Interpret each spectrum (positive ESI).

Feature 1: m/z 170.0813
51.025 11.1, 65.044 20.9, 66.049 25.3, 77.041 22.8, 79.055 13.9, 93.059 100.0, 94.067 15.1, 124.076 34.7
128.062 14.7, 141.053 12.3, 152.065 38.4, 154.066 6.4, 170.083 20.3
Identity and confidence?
Ion C8H12NO3+, likely [M+H]+ of C8H11NO3; structure open. Retention 2164 s.

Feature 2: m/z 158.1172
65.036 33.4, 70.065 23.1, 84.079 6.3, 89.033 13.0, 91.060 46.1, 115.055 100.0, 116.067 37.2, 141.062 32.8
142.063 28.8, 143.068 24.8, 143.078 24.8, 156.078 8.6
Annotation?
Tentative composition C8H16NO2+. Much of the strong signal is not assigned to this ion. Retention 2166 s.

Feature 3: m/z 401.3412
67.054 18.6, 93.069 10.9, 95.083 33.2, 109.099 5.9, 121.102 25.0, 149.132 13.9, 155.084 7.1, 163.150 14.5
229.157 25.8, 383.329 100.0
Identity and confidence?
Ion C27H45O2+, likely [M+H]+ of C27H44O2; structure open. Class: Steroids and steroid derivatives. Retention 2166 s.
Assigned peaks: m/z 67.054 C5H7+; m/z 121.102 C9H13+; m/z 149.132 C11H17+; m/z 383.329 C27H43O+ (H2O lost)
Structure candidates for C27H44O2 [M+H]+, most likely first: 0.30 7-Oxocholesterol, CC(C)CCCC(C)C1CCC2C3C(=O)C=C4CC(O)CCC4(C)C3CCC12C; 0.06 CC(C)CCCC(C)C1CCC2C3C(C=O)=C4CC(O)CCC4(C)C3CCC12C; 0.06 Colestolone, CC(C)CCCC(C)C1CC(=O)C2=C3CCC4CC(O)CCC4(C)C3CCC21C; 0.06 Calcidiol, C=C1CCC(O)CC1=CC=C1CCCC2(C)C1CCC2C(C)CCCC(C)(C)O; 0.52 none of these

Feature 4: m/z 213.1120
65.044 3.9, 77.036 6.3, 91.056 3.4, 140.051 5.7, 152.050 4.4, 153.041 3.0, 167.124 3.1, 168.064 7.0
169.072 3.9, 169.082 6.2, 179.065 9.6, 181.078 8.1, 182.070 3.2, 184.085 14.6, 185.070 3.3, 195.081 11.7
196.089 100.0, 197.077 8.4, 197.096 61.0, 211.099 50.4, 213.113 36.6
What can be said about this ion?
Ion C12H13N4+, likely [M+H]+ of C12H12N4; structure open. Retention 2169 s.

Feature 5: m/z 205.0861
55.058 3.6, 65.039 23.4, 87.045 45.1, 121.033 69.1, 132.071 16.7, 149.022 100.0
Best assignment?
Likely Monobutyl phthalate, CCCCOC(=O)c1ccccc1C(=O)O (C12H14O4, [M+H-H2O]+). Retention 2170 s.
Assigned peaks: m/z 65.039 C5H5+; m/z 87.045 C4H7O2+; m/z 149.022 C8H5O3+ (C4H8 lost)
Structure candidates for C12H14O4 [M+H-H2O]+, most likely first: 0.71 Monobutyl phthalate, CCCCOC(=O)c1ccccc1C(=O)O; 0.12 Diethyl phthalate, CCOC(=O)c1ccccc1C(=O)OCC; 0.17 none of these

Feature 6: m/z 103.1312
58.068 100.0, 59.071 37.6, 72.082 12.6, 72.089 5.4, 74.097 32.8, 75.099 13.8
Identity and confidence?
Tentative composition C6H16N+. The selected precursor is its M+1 isotope peak. Retention 2171 s.

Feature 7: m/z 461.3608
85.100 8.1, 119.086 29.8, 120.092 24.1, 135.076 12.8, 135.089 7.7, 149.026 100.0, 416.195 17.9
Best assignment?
Tentative composition C29H49O4+. The call may need more than this one scan. Much of the strong signal is not assigned to this ion. Retention 2175 s.

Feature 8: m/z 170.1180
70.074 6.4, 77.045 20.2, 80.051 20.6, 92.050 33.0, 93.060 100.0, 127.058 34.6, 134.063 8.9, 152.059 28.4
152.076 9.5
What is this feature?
Tentative composition C9H16NO2+. Retention 2177 s.

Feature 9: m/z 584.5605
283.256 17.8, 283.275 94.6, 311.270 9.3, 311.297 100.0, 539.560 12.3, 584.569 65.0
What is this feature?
Tentative composition C36H74NO4+. Retention 2182 s.

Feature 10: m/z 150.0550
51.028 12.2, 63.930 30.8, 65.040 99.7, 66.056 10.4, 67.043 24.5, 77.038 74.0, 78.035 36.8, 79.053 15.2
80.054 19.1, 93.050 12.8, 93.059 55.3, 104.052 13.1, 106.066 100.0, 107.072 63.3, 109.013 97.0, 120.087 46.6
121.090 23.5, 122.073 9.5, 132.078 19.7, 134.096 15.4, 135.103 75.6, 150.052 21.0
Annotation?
Ion C8H8NO2+, likely [M+H]+ of C8H7NO2; structure open. Retention 2182 s.

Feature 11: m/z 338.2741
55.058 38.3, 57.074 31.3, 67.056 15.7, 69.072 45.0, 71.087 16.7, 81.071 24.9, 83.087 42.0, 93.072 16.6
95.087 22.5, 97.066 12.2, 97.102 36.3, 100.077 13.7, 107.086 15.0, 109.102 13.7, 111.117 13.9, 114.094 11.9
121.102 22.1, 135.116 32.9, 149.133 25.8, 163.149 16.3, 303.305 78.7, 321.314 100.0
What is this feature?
Low-mass fragments fit 121.102 C9H13+, 111.117 C8H15+, 109.102 C8H13+, 107.086 C8H11+, 97.102 C7H13+, 97.066 C6H9O+, 81.071 C6H9+. Retention 2183 s.

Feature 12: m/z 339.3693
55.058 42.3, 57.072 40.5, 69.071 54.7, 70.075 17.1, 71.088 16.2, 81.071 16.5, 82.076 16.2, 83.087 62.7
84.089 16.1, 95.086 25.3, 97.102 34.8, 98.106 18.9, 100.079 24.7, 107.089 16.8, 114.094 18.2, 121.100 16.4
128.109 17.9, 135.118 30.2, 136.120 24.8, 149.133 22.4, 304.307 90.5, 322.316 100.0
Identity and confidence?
Low-mass fragments fit 135.118 C10H15+, 97.102 C7H13+, 95.086 C7H11+, 81.071 C6H9+. Retention 2184 s.

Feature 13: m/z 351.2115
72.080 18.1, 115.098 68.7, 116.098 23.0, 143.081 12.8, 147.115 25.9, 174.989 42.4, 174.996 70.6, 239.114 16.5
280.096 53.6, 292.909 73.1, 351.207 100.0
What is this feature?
Low-mass fragments fit 143.081 C6H11N2O2+, 72.080 C4H10N+. Retention 2189 s.

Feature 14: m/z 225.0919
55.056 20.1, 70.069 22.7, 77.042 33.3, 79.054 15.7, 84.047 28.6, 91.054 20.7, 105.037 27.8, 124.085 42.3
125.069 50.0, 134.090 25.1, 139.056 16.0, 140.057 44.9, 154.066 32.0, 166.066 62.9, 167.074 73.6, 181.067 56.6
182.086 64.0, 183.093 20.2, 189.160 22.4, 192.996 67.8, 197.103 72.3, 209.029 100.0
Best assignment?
Low-mass fragments fit 91.054 C7H7+, 79.054 C6H7+. Retention 2190 s.

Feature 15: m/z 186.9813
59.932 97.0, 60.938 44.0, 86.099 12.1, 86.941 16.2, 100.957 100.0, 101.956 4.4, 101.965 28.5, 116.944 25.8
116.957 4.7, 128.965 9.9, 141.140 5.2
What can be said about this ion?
Reads as inorganic or metal-containing ion. Retention 2193 s.

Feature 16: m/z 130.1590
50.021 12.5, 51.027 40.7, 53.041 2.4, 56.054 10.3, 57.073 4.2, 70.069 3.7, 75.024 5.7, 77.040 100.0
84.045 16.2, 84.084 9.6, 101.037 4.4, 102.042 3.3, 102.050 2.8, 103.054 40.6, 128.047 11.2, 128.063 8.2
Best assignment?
The ion is C8H20N+. Retention 2196 s.

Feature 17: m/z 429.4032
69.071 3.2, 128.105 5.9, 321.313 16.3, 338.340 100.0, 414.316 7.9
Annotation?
Formula candidates: C25H53N2O3+ (68% of fragment height). The first would be C25H52N2O3 as [M+H]+. Assuming C25H53N2O3+: fragments: 338.340 C22H44NO+, 321.313 C22H41O+. Precursor loses C3H9NO2 to 338.340. Retention 2197 s.

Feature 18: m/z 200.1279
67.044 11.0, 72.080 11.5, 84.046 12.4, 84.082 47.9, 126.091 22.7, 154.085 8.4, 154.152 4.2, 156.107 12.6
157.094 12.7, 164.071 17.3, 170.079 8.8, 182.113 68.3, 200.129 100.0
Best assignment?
The ion is C10H18NO3+. This ion alone may not settle the call. Retention 2198 s.

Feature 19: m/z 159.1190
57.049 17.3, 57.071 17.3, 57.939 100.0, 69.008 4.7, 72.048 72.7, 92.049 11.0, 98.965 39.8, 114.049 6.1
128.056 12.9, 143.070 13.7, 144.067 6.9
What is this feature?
No annotation. Retention 2200 s.

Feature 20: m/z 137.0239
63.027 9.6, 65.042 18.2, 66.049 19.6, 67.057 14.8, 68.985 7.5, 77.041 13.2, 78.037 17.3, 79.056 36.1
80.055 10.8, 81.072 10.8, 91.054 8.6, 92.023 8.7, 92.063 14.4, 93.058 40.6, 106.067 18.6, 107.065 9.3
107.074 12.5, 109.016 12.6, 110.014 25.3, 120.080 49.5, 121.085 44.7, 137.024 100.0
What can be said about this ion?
Precursor loses HCN to 110.014. Retention 2201 s.

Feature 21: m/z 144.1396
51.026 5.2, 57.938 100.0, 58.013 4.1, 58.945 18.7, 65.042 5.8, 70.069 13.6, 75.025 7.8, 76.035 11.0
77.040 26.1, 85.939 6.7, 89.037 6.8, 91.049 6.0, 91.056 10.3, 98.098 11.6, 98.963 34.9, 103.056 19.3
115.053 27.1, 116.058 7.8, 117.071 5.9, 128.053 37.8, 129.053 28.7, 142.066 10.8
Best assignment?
Precursor loses C2H6O to 98.098. Retention 2201 s.

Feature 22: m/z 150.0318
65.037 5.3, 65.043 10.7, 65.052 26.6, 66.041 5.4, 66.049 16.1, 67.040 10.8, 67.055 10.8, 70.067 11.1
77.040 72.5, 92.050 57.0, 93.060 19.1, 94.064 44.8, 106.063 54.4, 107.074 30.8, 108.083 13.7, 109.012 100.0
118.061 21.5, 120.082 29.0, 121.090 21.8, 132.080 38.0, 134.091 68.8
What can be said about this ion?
Precursor loses HPO3 to 70.067. Low-mass fragments fit 77.040 C6H5+, 67.055 C5H7+. Retention 2201 s.

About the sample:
Source given for the study: vinegar
Mass spectrometer: Agilent 5977B,  TripleTOF5600
Run details: material: commercial vinegar
Title: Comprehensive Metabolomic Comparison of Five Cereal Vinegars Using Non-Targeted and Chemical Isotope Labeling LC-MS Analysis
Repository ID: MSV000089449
